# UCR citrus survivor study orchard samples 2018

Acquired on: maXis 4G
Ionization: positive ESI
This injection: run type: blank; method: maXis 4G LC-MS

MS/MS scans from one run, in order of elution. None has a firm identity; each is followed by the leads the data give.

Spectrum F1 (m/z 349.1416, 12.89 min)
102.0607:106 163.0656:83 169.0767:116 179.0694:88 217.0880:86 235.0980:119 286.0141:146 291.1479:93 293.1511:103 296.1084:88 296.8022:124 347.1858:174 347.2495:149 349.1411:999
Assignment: Tentative composition C20H22NaO4+. A better scan would help confirm this.

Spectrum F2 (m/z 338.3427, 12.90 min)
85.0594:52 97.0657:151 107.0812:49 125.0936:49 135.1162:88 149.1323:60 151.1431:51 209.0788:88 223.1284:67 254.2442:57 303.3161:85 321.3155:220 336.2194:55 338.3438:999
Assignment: Mass differences fit NH3 to 321.3155. Fragments with one fitting formula: 135.1162 C10H15+, 107.0812 C3H11N2O2+. No confident formula. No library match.

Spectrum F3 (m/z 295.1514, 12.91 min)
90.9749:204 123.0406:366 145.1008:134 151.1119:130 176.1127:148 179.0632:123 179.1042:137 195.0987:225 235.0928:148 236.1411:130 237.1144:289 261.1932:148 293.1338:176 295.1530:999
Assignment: Tentative composition C14H24NaO5+. A better scan would help confirm this.

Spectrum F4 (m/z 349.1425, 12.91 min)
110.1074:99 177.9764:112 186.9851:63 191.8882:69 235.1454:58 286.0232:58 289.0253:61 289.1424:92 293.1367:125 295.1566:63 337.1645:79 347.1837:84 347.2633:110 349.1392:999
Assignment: Tentative composition C20H22NaO4+. A better scan would help confirm this.

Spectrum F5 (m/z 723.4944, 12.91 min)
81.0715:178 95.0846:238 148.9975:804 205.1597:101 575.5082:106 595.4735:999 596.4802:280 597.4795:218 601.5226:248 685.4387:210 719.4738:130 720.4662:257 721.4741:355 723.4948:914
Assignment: Tentative composition C39H73NaO8P+. A better scan would help confirm this.

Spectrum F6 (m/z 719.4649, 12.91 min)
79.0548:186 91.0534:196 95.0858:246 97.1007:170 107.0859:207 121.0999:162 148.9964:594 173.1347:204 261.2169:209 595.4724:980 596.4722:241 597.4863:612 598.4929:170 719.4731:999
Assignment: Fragments with one fitting formula: 107.0859 C8H11+, 95.0858 C7H11+, 91.0534 C7H7+. Commonly read as 91.0534 (benzyl or tropylium), though other structures fit. No confident formula. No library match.

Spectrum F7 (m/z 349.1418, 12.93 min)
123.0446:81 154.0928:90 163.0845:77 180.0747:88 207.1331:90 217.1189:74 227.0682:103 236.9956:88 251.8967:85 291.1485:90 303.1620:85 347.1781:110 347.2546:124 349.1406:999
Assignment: Tentative composition C20H22NaO4+. A better scan would help confirm this.

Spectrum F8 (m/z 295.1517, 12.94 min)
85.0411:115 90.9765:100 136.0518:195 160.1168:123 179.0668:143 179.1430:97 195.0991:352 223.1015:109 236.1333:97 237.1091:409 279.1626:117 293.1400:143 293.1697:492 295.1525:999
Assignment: Tentative composition C14H24NaO5+. A better scan would help confirm this.

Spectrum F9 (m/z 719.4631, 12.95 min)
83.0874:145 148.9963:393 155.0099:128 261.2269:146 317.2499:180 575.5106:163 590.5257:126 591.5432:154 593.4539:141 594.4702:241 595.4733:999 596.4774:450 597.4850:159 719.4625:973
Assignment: No confident formula. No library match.

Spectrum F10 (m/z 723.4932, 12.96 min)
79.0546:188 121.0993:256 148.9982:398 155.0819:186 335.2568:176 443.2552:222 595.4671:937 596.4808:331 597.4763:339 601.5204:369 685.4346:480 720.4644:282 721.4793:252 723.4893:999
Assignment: [M+Na]+ of C39H73O8P; probably 1-palmitoyl-2-linoleoyl-glycero-3-phosphoethanol, CCCCCC=CCC=CCCCCCCCC(=O)OC(COC(=O)CCCCCCCCCCCCCCC)COP(=O)(O)OCC or a near isomer. A better scan would help confirm this. (p = 0.70).
Chance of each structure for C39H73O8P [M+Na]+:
- 1-palmitoyl-2-linoleoyl-glycero-3-phosphoethanol, CCCCCC=CCC=CCCCCCCCC(=O)OC(COC(=O)CCCCCCCCCCCCCCC)COP(=O)(O)OCC 6%
- CCCC=CCC=CCCCCCCCC(=O)OC(COC(=O)CCCCCCCCCCCCCCCCC)COP(=O)(O)OCC 3%
- CCCCCC=CCC=CCCCCCCCCCC(=O)OC(COC(=O)CCCCCCCCCCCCC)COP(=O)(O)OCC 3%
- CCCCC=CCC=CCCCCCCCC(=O)OC(COC(=O)CCCCCCCCCCCCCCCC)COP(=O)(O)OCC 3%
- CCCCCCC=CCC=CCCCCCCCCCC(=O)OC(COC(=O)CCCCCCCCCCCC)COP(=O)(O)OCC 3%
- not listed 82%

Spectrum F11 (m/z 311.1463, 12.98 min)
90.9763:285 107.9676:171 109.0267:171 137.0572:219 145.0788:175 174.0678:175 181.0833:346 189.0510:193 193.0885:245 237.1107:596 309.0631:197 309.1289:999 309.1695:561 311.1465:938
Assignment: Tentative composition C14H24NaO6+. A better scan would help confirm this.

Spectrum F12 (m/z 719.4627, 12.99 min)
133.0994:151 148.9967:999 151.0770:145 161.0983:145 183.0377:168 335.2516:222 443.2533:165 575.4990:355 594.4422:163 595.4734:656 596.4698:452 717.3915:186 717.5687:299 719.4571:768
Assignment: Tentative composition C39H69NaO8P+. This ion alone may not settle the call.

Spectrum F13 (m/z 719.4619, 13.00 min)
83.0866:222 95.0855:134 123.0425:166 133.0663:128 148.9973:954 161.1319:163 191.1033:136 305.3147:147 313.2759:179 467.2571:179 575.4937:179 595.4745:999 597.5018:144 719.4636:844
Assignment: Tentative composition C39H69NaO8P+. This ion alone may not settle the call.

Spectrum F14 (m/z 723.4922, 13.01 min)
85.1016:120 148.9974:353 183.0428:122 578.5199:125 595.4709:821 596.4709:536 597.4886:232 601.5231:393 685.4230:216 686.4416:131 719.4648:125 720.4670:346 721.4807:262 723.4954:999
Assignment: Tentative composition C39H73NaO8P+. A better scan would help confirm this. (p = 0.72).
Chance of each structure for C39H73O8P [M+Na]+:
- 1-palmitoyl-2-linoleoyl-glycero-3-phosphoethanol, CCCCCC=CCC=CCCCCCCCC(=O)OC(COC(=O)CCCCCCCCCCCCCCC)COP(=O)(O)OCC 13%
- CCCCCCCC=CCCCCCCCC(=O)OCC(COP(=O)(O)OCC)OC(=O)CCCCCCCC=CCCCCCCC 4%
- CCCC=CCCCCCCCC(=O)OCC(COP(=O)(O)OCC)OC(=O)CCCCCCCCCC=CCCCCCCCCC 4%
- CCCCC=CCCCCCCCC(=O)OCC(COP(=O)(O)OCC)OC(=O)CCCCCCCCCC=CCCCCCCCC 4%
- not listed 75%

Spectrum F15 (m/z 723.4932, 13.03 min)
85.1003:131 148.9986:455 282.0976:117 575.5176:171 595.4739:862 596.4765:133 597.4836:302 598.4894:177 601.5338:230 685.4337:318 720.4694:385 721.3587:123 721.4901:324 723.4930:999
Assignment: Tentative composition C39H73NaO8P+. A better scan would help confirm this.
